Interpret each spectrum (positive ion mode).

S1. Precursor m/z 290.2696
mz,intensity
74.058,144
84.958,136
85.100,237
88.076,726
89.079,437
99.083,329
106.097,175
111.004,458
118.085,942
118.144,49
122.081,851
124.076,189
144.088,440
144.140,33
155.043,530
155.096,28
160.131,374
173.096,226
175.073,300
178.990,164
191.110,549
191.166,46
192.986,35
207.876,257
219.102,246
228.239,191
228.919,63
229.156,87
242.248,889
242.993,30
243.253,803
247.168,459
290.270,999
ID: Ion formula probably C16H36NO3+. A better scan would help confirm this. Some main peaks are unassigned, so the spectrum may be mixed. Eluted at 1005 s.

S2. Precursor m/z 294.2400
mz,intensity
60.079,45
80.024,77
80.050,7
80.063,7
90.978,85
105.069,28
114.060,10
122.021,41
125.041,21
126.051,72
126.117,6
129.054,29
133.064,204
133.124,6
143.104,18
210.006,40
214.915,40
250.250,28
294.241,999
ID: Ion formula probably C16H33NNaO2+. Eluted at 1052 s.

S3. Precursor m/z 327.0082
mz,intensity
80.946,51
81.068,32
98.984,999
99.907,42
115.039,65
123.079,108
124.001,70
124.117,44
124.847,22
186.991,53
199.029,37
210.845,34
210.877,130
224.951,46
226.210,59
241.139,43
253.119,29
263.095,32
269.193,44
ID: Ion formula probably C9H19Cl3O4P+. Eluted at 1030 s.

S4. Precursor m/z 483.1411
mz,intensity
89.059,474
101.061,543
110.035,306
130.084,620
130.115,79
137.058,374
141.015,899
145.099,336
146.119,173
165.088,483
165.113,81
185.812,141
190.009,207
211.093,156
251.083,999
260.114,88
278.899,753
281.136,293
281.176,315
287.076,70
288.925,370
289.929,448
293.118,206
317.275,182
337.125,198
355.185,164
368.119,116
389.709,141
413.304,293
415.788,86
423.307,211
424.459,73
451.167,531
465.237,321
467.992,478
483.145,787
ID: Low-mass fragments fit 110.035 C4H4N3O+, 89.059 C4H9O2+. Possible markers: 89.059 (polyethylene glycol unit). Eluted at 1019 s.

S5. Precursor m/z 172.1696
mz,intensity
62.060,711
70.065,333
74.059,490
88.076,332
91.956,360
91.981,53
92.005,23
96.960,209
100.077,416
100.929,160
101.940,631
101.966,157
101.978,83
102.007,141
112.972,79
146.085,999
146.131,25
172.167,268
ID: Ion C10H22NO+, likely [M+H]+ of C10H21NO; structure open. Eluted at 1035 s.

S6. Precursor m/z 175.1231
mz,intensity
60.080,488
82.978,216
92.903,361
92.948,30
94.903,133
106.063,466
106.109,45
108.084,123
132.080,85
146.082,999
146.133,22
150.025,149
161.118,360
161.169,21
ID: Ion formula probably C11H15N2+. A better scan would help confirm this. Some main peaks are unassigned, so the spectrum may be mixed. Eluted at 1005 s.

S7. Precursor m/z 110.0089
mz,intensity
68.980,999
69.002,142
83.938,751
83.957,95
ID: Likely inorganic or metal-containing ion. (p = 0.65). Eluted at 1038 s.

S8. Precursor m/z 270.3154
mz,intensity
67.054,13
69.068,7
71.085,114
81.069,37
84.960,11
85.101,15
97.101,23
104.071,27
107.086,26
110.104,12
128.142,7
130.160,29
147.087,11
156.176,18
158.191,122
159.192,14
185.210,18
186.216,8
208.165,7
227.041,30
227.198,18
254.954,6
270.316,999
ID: Ion formula C18H40N+; adduct and structure open. Eluted at 1048 s.

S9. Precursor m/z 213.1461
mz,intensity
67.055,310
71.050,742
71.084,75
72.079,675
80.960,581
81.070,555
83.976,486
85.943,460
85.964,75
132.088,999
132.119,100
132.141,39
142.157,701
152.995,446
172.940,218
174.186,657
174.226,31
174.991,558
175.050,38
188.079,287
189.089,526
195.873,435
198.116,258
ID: No confident match or formula. Eluted at 1008 s.

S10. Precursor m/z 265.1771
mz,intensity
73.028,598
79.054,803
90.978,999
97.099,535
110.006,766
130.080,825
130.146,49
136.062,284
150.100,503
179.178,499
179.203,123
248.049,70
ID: Mass differences fit C3H2O3 to 179.178. Low-mass fragments fit 73.028 C3H5O2+. Eluted at 1043 s.

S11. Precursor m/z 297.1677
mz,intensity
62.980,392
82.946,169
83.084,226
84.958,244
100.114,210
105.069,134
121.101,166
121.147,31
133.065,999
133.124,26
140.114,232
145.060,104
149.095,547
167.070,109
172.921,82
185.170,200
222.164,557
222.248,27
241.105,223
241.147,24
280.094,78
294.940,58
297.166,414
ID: Mass differences fit C4H8 to 241.105. Low-mass fragments fit 121.101 C9H13+, 105.069 C8H9+. Eluted at 1010 s.

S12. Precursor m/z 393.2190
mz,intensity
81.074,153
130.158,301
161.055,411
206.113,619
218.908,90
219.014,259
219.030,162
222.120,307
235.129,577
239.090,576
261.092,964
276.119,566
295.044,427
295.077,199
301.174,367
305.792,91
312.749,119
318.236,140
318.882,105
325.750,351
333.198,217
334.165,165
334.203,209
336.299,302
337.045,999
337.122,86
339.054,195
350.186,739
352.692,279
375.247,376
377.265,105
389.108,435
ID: Mass differences fit C2H4O2 to 333.198. Low-mass fragments fit 130.158 C8H20N+. Eluted at 1035 s.

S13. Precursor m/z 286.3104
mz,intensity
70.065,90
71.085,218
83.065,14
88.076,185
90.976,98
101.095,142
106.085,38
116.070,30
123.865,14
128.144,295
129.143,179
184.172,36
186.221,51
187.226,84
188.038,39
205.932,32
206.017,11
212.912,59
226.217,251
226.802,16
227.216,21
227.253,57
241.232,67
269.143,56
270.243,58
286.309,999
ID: Ion formula probably C18H40NO+. Eluted at 1013 s.

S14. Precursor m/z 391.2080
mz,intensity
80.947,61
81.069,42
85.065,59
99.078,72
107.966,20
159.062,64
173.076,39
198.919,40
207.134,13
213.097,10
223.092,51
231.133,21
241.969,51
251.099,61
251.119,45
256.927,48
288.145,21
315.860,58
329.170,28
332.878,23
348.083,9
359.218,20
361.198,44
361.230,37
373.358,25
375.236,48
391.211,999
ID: Ion formula probably C20H32NaO6+. Eluted at 1008 s.

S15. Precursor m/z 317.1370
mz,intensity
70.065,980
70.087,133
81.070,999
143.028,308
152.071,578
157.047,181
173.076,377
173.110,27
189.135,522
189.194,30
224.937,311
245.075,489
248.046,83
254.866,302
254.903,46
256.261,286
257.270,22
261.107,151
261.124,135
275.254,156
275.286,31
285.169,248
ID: Low-mass fragments fit 152.071 C8H10NO2+, 81.070 C6H9+, 70.065 C4H8N+. Possible markers: 70.065 (proline immonium). Eluted at 1051 s.

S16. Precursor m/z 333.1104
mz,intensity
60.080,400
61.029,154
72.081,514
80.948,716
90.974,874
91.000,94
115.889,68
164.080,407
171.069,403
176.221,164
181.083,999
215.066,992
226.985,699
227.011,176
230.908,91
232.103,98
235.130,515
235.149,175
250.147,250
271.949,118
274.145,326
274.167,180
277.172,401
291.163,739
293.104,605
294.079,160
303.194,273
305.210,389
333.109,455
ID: Low-mass fragments fit 72.081 C4H10N+, 61.029 C2H5O2+. Eluted at 1024 s.

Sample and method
Sample origin: Homo sapiens
MS platform: 6540 Q-TOF LC/MS
Preparation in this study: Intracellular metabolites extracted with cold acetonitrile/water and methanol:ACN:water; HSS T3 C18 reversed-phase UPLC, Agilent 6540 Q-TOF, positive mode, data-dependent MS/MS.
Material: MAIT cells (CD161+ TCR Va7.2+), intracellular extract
Treatment: IL-12/IL-18 cytokines
Time: 16 h
Study: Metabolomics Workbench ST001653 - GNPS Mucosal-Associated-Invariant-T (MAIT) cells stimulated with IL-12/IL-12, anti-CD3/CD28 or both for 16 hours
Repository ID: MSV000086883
